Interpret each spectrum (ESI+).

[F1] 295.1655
295.165=2537 [precursor]
278.176=881
231.039=729
206.117=1973 [C12H16NO2+ loss of C3H7NO2]
183.136=594
182.783=599
160.149=587
136.076=10000 [C8H10NO+ loss of C7H13NO3]
120.081=1301 [C8H10N+ loss of C7H13NO4]
86.097=2405 [C5H12N+]
84.082=1702 [C5H10N+]
72.082=966 [C4H10N+]
70.066=1716 [C4H8N+]
Annotation: [M+H]+ of C15H22N2O4; probably H-Tyr-Ile-OH, CCC(C)C(NC(=O)C(N)Cc1ccc(O)cc1)C(=O)O or a near isomer. Likely class: Carboxylic acids and derivatives. Elutes at 106 s.
Ranked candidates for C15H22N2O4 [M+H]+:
11% H-Tyr-Ile-OH, CCC(C)C(NC(=O)C(N)Cc1ccc(O)cc1)C(=O)O
9% H-Tyr-Leu-OH, CC(C)CC(NC(=O)C(N)Cc1ccc(O)cc1)C(=O)O
80% other

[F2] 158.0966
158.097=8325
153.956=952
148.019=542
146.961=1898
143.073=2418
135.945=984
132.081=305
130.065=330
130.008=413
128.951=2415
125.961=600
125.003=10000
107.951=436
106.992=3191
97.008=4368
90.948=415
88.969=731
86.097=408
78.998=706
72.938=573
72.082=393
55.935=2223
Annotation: Ion formula C11H12N+; adduct and structure open. Possibly formed in the source. Much of the strong signal is not assigned to this ion. Elutes at 109 s.

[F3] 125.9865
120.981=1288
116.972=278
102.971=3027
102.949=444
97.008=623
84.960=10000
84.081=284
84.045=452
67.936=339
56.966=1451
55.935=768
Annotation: Reads as calcium adduct ion (CaC3H4NO2+). Elutes at 110 s.

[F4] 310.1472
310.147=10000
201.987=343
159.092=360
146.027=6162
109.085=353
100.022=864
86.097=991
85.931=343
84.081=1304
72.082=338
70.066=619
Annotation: Ranked ion formulas (unconfirmed): C16H24NO3S+, score 0.77. The first would be C16H23NO3S as [M+H]+. Under C16H24NO3S+: fragments: 146.027 C5H8NO2S+, 100.022 C4H6NS+, 86.097 C5H12N+, 84.081 C5H10N+, 72.082 C4H10N+, 70.066 C4H8N+. Elutes at 114 s.

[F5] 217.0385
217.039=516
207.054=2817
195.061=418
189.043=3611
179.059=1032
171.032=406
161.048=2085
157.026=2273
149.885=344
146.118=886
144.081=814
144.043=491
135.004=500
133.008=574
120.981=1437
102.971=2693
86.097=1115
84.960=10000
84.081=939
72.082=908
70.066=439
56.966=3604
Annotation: Reads as calcium adduct ion (CaC7H13O5+). Elutes at 114 s.

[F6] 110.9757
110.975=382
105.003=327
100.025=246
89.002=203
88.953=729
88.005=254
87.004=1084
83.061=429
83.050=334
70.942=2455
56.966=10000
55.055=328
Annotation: Reads as inorganic or metal-containing ion. Elutes at 115 s.

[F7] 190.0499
190.050=4573 [precursor]
162.055=10000 [C9H8NO2+ loss of CO]
146.060=640 [C9H8NO+ loss of CO2]
140.158=300
134.060=455 [C8H8NO+ loss of C2O2]
102.875=314
102.868=337
86.096=330
84.082=698
56.966=938
Annotation: Likely Kynurenic acid, O=C(O)c1cc(=O)c2ccccc2[nH]1 (C10H7NO3, [M+H]+). Elutes at 115 s.
Ranked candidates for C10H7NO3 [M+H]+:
75% Kynurenic acid, O=C(O)c1cc(=O)c2ccccc2[nH]1
25% other

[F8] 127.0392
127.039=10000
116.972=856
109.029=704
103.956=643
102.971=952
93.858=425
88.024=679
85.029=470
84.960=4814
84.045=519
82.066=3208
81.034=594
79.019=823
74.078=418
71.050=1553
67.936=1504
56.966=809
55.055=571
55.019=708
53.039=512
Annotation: Best ion formula, uncertain: C6H7O3+. A better scan would help confirm this. Elutes at 116 s.

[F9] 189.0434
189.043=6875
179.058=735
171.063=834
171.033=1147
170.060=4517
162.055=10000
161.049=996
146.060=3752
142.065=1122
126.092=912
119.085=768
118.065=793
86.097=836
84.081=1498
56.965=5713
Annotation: Precursor loses H2O to 171.033. Low-mass fragments fit 84.081 C5H10N+. Elutes at 116 s.

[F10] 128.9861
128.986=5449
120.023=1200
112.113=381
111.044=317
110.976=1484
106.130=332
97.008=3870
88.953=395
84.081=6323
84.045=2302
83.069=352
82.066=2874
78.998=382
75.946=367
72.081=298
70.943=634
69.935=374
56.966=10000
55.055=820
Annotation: Precursor loses H2O to 110.976. Elutes at 117 s.

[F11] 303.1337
303.134=6919 [precursor]
293.128=1033
286.127=626
285.123=10000 [C16H17N2O3+ loss of H2O]
275.115=726
241.275=523
229.111=1039
225.065=2260
207.091=740
207.054=3652 [C10H9NO4+•]
196.095=602
195.092=6602 [C13H11N2+ loss of C3H8O4]
189.044=3191
179.059=1477 [C9H9NO3+•]
171.033=619
161.048=3635 [C9H7NO2+•]
157.133=622
144.102=3145 [C7H14NO2+ loss of C9H5NO2]
140.884=536
129.103=516 [C6H13N2O+ loss of C10H6O3]
128.104=476
98.912=582
86.097=1735 [C5H12N+]
84.081=1963 [C5H10N+]
84.045=540 [C4H6NO+]
72.082=829 [C4H10N+]
70.066=4568 [C4H8N+]
56.965=2725
Annotation: C16H19N2O4+; most likely C16H18N2O4 as [M+H]+. No structure assigned. Elutes at 118 s.
Ranked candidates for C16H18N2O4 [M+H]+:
53% Aspergillspin B, OCC(O)C(O)CC(O)c1nccc2c1[nH]c1ccccc12
47% other

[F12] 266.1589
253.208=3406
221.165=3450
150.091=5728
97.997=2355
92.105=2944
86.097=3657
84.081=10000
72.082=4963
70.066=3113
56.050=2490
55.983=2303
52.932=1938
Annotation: Precursor loses C6H12O6 to 86.097. Low-mass fragments fit 150.091 C9H12NO+, 86.097 C5H12N+, 84.081 C5H10N+, 70.066 C4H8N+. Possible markers: 86.097 (leucine or isoleucine immonium), 84.081 (lysine or pipecolate immonium), 70.066 (proline immonium). Elutes at 118 s.

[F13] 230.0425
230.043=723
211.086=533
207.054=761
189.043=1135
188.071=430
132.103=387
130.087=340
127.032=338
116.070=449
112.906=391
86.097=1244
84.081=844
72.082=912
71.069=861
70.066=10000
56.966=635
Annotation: Low-mass fragments fit 70.066 C4H8N+. Possible markers: 70.066 (proline immonium). Ranked ion formulas (unconfirmed): C5H13NO7P+, score 0.15. Elutes at 118 s.

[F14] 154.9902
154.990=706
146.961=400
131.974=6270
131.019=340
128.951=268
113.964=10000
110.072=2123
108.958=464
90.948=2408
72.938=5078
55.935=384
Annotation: Reads as inorganic or metal-containing ion. Elutes at 119 s.

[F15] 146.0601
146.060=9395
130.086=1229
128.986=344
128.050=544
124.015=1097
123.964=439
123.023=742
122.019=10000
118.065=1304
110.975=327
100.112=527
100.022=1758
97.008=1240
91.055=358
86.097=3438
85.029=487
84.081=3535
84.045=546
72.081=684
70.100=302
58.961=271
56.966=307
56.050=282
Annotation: Ion formula C9H8NO+; adduct and structure open. Possibly formed in the source. Much of the strong signal is not assigned to this ion. Elutes at 120 s.

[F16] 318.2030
254.030=532
187.108=2094 [C8H15N2O3+ loss of C6H13NO2]
159.113=10000 [C7H15N2O2+ loss of C7H13NO3]
155.141=472
147.113=571 [C6H15N2O2+ loss of C8H13NO3]
132.102=498 [C6H14NO2+ loss of C8H14N2O3]
130.086=958 [C6H12NO2+ loss of C8H16N2O3]
129.103=742 [C6H13N2O+ loss of C8H15NO4]
123.042=685
116.071=681 [C5H10NO2+]
114.091=1042 [C6H12NO+]
110.072=922 [C5H8N3+]
87.056=813 [C3H7N2O+]
86.097=2417 [C5H12N+]
84.081=2408 [C5H10N+]
72.081=2456 [C4H10N+]
70.066=1696 [C4H8N+]
61.024=328
60.045=805 [C2H6NO+]
Annotation: Tentatively Ser-Val-Leu, CC(C)CC(NC(=O)C(NC(=O)C(N)CO)C(C)C)C(=O)O or a related isomer (C14H27N3O5, [M+H]+). Likely class: Carboxylic acids and derivatives. Elutes at 122 s.
Ranked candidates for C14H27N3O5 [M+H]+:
20% Ser-Val-Ile, CCC(C)C(NC(=O)C(NC(=O)C(N)CO)C(C)C)C(=O)O
15% Ser-Val-Leu, CC(C)CC(NC(=O)C(NC(=O)C(N)CO)C(C)C)C(=O)O
7% Ser-Leu-Val, CC(C)CC(NC(=O)C(N)CO)C(=O)NC(C(=O)O)C(C)C
58% other

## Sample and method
Species: Rattus norvegicus
Instrument: Q Exactive
Method: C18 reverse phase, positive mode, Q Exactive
Strain: Sprague Dawley
Time: time point 1
Extract: methanol-water methanol-water (1:1)
Latitude and longitude as deposited: 42.06 N, 87.67 W
Treatment: control diet
Material: feces
Dataset: ONR Primary - Stool and Plasma
Accession: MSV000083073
